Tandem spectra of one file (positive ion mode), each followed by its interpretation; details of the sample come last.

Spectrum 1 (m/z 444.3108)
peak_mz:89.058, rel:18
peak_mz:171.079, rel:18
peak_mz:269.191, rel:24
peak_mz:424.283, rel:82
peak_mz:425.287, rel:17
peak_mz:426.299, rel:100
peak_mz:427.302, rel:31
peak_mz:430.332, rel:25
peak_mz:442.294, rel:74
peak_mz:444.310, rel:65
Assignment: Tentative composition C27H42NO4+. It comes off at 3.7 min.

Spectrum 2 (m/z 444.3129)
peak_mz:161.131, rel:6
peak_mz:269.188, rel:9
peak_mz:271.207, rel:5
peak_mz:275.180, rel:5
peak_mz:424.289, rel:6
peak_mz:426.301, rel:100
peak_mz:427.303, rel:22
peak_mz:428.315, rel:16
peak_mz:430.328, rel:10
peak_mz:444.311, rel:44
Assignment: Tentative composition C27H42NO4+. A better scan would help confirm this. It comes off at 3.8 min.

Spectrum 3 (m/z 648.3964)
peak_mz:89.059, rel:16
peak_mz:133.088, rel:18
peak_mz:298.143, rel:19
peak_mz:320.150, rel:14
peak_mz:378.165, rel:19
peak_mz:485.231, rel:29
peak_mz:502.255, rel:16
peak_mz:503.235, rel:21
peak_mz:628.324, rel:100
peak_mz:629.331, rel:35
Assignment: Tentative composition C32H58NO12+. A better scan would help confirm this. Some main peaks are unassigned, so the spectrum may be mixed. It comes off at 3.7 min.

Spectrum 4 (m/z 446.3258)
peak_mz:128.069, rel:9, annotation:C6H10NO2+
peak_mz:161.132, rel:7, annotation:C12H17+
peak_mz:271.206, rel:8
peak_mz:426.300, rel:100
peak_mz:427.304, rel:36
peak_mz:428.314, rel:65, annotation:C27H42NO3+ (loss of H2O)
peak_mz:429.320, rel:22
peak_mz:430.331, rel:9
peak_mz:444.311, rel:7
peak_mz:446.326, rel:22, annotation:C27H44NO4+ (precursor)
Assignment: Composition C27H44NO4+; not identified further. Class: Steroids and steroid derivatives. Confidence 1.00. It comes off at 4.0 min.

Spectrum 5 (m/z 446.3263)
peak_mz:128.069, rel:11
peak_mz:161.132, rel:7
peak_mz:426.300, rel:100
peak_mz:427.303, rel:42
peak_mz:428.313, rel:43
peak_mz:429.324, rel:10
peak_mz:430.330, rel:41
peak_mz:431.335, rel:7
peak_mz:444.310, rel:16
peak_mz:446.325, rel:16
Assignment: Composition C27H44NO4+; not identified further. It comes off at 3.9 min.

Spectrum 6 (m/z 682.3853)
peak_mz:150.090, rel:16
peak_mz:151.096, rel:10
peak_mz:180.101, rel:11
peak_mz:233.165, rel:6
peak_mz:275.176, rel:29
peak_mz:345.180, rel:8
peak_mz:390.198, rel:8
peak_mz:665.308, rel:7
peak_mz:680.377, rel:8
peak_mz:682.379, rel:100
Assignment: No annotation. It comes off at 3.9 min.

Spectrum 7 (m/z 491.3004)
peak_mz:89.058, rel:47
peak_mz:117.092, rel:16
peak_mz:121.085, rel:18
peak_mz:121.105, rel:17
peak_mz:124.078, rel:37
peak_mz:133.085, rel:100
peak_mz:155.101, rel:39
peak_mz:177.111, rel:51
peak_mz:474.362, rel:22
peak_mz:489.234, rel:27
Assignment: Tentative composition C28H43O7+. Some main peaks are unassigned, so the spectrum may be mixed. It comes off at 3.8 min.

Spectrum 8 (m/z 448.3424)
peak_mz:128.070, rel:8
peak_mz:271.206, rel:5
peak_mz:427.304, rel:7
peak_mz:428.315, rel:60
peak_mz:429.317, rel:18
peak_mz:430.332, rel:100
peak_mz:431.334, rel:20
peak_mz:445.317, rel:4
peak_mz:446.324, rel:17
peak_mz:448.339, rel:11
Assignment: Composition C27H46NO4+; not identified further. It comes off at 4.0 min.

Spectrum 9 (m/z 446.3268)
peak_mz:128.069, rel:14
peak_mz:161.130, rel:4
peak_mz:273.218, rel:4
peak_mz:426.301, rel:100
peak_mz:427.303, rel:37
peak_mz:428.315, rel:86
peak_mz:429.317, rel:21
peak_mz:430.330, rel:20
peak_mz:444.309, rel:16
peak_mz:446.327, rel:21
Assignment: Composition C27H44NO4+; not identified further. A better scan would help confirm this. It comes off at 4.0 min.

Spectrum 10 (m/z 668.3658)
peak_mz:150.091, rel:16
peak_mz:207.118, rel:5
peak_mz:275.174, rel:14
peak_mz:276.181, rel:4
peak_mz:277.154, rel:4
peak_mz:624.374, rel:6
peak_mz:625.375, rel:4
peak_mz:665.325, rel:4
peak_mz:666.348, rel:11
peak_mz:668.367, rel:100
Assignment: Mass differences fit CO2 to 624.374. Low-mass fragments fit 150.091 C9H12NO+. It comes off at 3.9 min.

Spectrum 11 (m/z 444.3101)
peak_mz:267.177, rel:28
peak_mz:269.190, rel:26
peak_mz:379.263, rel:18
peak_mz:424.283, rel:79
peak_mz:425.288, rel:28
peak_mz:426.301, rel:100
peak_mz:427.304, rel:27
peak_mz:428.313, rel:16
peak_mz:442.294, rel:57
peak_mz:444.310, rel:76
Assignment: Tentative composition C27H42NO4+. It comes off at 3.7 min.

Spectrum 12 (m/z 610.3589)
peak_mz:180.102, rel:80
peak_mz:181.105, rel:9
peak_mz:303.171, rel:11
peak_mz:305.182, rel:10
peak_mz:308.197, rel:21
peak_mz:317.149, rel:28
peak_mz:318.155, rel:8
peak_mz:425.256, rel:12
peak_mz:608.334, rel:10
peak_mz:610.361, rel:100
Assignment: Unknown. It comes off at 3.8 min.

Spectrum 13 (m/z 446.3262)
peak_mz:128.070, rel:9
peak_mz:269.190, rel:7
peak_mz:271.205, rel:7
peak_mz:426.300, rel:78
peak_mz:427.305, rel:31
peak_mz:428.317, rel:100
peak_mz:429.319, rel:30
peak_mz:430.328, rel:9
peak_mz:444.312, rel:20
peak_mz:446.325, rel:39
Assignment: Composition C27H44NO4+; not identified further. A better scan would help confirm this. It comes off at 4.0 min.

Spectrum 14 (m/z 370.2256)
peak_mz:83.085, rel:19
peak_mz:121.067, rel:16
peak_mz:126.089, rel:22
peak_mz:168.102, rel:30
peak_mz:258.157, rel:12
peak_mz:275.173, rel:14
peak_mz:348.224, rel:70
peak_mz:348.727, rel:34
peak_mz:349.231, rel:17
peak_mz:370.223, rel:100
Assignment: Low-mass fragments fit 83.085 C6H11+. It comes off at 3.8 min.

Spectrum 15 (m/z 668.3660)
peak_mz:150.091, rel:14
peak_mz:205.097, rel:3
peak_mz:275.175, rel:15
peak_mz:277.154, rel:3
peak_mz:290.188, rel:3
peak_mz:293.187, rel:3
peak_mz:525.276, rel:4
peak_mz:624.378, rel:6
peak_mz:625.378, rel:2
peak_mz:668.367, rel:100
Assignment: Low-mass fragments fit 150.091 C9H12NO+. It comes off at 3.9 min.

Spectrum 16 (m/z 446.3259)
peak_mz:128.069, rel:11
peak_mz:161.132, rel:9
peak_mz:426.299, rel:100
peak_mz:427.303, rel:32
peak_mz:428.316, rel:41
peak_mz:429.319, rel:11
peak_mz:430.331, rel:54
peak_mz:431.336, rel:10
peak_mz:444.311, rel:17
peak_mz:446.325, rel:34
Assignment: Composition C27H44NO4+; not identified further. A better scan would help confirm this. It comes off at 3.9 min.

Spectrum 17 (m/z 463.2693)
peak_mz:99.041, rel:6
peak_mz:173.132, rel:6, annotation:C13H17+
peak_mz:209.129, rel:7
peak_mz:219.141, rel:6
peak_mz:403.255, rel:6
peak_mz:404.250, rel:6
peak_mz:427.251, rel:9
peak_mz:445.258, rel:64, annotation:C26H37O6+ (loss of H2O)
peak_mz:446.266, rel:23, annotation:C26H38O6+•
peak_mz:463.268, rel:100, annotation:C26H39O7+ (precursor)
Assignment: Tentative composition C26H39O7+. Confidence 0.59. It comes off at 4.0 min.

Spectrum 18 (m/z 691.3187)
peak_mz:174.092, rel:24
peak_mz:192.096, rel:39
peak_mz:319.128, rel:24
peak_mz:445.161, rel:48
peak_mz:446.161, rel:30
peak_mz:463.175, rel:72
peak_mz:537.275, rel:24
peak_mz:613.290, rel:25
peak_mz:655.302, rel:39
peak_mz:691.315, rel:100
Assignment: No annotation. It comes off at 3.7 min.

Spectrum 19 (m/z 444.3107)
peak_mz:128.070, rel:7, annotation:C6H10NO2+
peak_mz:149.134, rel:5
peak_mz:161.130, rel:5
peak_mz:269.188, rel:12, annotation:C19H25O+ (loss of C8H17NO3)
peak_mz:271.210, rel:5
peak_mz:426.300, rel:100, annotation:C27H40NO3+ (loss of H2O)
peak_mz:427.303, rel:38
peak_mz:428.309, rel:7
peak_mz:430.334, rel:9
peak_mz:444.312, rel:34, annotation:C27H42NO4+ (precursor)
Assignment: Likely formula C27H41NO4 ([M+H]+, ion C27H42NO4+). Confidence 0.89. It comes off at 3.8 min.

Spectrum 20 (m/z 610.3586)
peak_mz:133.084, rel:7
peak_mz:168.103, rel:11
peak_mz:180.102, rel:51, annotation:C10H14NO2+
peak_mz:303.171, rel:18, annotation:C20H21N3+•
peak_mz:305.184, rel:6, annotation:C17H25N2O3+
peak_mz:308.198, rel:8
peak_mz:425.254, rel:9
peak_mz:485.271, rel:5
peak_mz:608.348, rel:9
peak_mz:610.359, rel:100, annotation:C33H48N5O6+ (precursor)
Assignment: Likely formula C33H44N4O6 ([M+NH4]+, ion C33H48N5O6+). Class: Tetrapyrroles and derivatives. Confidence 0.83. It comes off at 3.9 min.
Candidates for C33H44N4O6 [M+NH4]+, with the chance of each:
Urobilinogen, CCC1=C(C)C(Cc2[nH]c(Cc3[nH]c(CC4NC(=O)C(C)=C4CC)c(C)c3CCC(=O)O)c(CCC(=O)O)c2C)NC1=O 0.40
CCC1=C(C)C(Cc2[nH]c(Cc3[nH]c(CC4NC(=O)C(CC)=C4C)c(C)c3CCC(=O)O)c(CCC(=O)O)c2C)NC1=O 0.03
none of these 0.57

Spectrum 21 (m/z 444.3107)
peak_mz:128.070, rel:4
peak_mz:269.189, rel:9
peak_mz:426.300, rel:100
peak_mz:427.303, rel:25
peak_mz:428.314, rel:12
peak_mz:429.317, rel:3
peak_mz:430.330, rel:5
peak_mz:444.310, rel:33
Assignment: Composition C27H42NO4+; not identified further. It comes off at 3.9 min.

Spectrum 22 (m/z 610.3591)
peak_mz:89.059, rel:5
peak_mz:124.078, rel:4
peak_mz:168.103, rel:22
peak_mz:169.103, rel:5
peak_mz:180.102, rel:27, annotation:C10H14NO2+
peak_mz:258.162, rel:5
peak_mz:303.171, rel:16, annotation:C20H21N3+•
peak_mz:358.176, rel:4
peak_mz:485.279, rel:4, annotation:C31H37N2O3+ (loss of C2H11N3O3)
peak_mz:610.360, rel:100, annotation:C33H48N5O6+ (precursor)
Assignment: Likely formula C33H44N4O6 ([M+NH4]+, ion C33H48N5O6+). Class: Tetrapyrroles and derivatives. Confidence 0.85. It comes off at 4.0 min.
Candidates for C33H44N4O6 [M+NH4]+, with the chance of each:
Urobilinogen, CCC1=C(C)C(Cc2[nH]c(Cc3[nH]c(CC4NC(=O)C(C)=C4CC)c(C)c3CCC(=O)O)c(CCC(=O)O)c2C)NC1=O 0.40
CCC1=C(C)C(Cc2[nH]c(Cc3[nH]c(CC4NC(=O)C(CC)=C4C)c(C)c3CCC(=O)O)c(CCC(=O)O)c2C)NC1=O 0.03
none of these 0.57

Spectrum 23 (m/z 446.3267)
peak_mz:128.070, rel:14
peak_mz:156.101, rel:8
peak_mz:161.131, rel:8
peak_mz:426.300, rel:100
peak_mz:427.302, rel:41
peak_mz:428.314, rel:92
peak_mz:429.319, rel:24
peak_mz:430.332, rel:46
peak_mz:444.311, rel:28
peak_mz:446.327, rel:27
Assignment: Composition C27H44NO4+; not identified further. It comes off at 4.0 min.

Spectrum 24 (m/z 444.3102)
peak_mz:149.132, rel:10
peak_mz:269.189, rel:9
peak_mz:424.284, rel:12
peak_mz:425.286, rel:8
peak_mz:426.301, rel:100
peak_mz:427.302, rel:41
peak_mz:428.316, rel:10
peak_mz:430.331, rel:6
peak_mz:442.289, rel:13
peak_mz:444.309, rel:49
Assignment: Composition C27H42NO4+; not identified further. It comes off at 3.8 min.

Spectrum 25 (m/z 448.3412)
peak_mz:128.068, rel:5
peak_mz:133.101, rel:4, annotation:C10H13+
peak_mz:273.222, rel:8
peak_mz:427.303, rel:5
peak_mz:428.314, rel:13
peak_mz:429.314, rel:8
peak_mz:430.330, rel:100, annotation:C27H44NO3+ (loss of H2O)
peak_mz:431.333, rel:29
peak_mz:432.341, rel:6
peak_mz:448.343, rel:9, annotation:C27H46NO4+ (precursor)
Assignment: Tentative composition C27H46NO4+. A better scan would help confirm this. Confidence 0.89. It comes off at 3.8 min.

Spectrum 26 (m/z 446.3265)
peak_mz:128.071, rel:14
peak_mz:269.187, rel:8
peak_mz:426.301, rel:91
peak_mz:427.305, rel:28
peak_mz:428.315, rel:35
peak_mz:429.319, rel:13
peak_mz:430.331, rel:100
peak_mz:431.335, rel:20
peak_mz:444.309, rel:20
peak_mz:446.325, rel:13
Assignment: Composition C27H44NO4+; not identified further. A better scan would help confirm this. It comes off at 3.9 min.

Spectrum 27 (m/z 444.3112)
peak_mz:128.069, rel:16
peak_mz:161.129, rel:3
peak_mz:183.117, rel:3
peak_mz:269.188, rel:14, annotation:C19H25O+ (loss of C8H17NO3)
peak_mz:426.299, rel:100, annotation:C27H40NO3+ (loss of H2O)
peak_mz:427.305, rel:22
peak_mz:428.311, rel:11
peak_mz:430.334, rel:16
peak_mz:444.309, rel:38, annotation:C27H42NO4+ (precursor)
Assignment: Likely formula C27H41NO4 ([M+H]+, ion C27H42NO4+). A better scan would help confirm this. Confidence 0.87. It comes off at 3.8 min.

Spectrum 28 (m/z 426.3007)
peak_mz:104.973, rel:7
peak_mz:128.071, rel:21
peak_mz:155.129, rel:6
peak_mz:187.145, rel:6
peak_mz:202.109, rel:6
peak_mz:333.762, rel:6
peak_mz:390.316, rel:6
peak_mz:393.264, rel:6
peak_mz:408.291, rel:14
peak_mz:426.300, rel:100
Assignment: Tentative composition C27H40NO3+. A better scan would help confirm this. It comes off at 4.0 min.

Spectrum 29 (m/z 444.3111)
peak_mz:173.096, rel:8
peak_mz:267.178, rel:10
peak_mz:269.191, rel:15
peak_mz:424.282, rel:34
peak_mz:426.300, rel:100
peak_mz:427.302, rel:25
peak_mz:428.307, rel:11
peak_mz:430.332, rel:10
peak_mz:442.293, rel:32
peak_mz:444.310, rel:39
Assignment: Likely formula C27H41NO4 ([M+H]+, ion C27H42NO4+). It comes off at 3.8 min.

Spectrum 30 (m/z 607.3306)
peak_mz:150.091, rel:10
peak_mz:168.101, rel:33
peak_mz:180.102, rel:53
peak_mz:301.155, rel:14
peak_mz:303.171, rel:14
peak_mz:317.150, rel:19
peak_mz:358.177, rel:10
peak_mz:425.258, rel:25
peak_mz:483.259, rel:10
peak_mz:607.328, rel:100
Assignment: Tentative composition C29H51O13+. A better scan would help confirm this. Some main peaks are unassigned, so the spectrum may be mixed. It comes off at 3.9 min.

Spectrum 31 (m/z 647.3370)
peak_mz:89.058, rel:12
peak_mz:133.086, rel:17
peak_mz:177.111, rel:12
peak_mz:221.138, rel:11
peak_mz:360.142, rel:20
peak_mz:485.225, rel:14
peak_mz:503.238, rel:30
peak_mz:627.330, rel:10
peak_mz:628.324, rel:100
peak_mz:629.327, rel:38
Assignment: Mass differences fit HF to 627.330. Low-mass fragments fit 133.086 C6H13O3+. Often a marker: 133.086 (polyethylene glycol unit); isomers are possible. It comes off at 3.7 min.

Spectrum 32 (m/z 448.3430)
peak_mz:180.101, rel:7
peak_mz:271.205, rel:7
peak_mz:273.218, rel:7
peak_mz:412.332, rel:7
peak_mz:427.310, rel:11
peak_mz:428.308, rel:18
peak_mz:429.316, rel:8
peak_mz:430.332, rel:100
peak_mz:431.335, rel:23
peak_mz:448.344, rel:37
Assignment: Tentative composition C27H46NO4+. A better scan would help confirm this. It comes off at 3.8 min.

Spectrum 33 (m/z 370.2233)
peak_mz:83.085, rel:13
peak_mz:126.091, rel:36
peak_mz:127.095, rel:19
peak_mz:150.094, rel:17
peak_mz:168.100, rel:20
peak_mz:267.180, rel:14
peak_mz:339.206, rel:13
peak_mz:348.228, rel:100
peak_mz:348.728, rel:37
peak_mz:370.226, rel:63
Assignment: Low-mass fragments fit 126.091 C7H12NO+, 83.085 C6H11+. It comes off at 3.8 min.

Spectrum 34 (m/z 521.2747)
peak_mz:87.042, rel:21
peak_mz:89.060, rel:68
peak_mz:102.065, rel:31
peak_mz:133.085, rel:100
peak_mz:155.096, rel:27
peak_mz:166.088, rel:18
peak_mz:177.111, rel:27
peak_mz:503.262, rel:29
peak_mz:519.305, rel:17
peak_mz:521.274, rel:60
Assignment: Mass differences fit H2O to 503.262. Low-mass fragments fit 102.065 C3H8N3O+, 89.060 C4H9O2+. Often a marker: 89.060 (polyethylene glycol unit); isomers are possible. It comes off at 3.8 min.

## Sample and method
Species: Homo sapiens
Mass spectrometer: maXis impact HD
Sample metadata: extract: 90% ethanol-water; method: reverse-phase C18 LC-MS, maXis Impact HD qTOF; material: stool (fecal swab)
Title: American Gut Phase 1 - Metabolomics
Tags: human, stool, fecal, metabolome
